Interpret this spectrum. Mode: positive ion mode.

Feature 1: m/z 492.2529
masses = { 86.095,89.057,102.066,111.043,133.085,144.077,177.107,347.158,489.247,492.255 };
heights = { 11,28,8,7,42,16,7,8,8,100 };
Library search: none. Formula: undetermined. Fragments with one fitting formula: 89.057 C4H9O2+, 86.095 C5H12N+. It comes off at 238 s.

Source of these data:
Source: Homo sapiens
MS platform: maXis
Run details: material: feces; clinical group: ulcerative colitis
Data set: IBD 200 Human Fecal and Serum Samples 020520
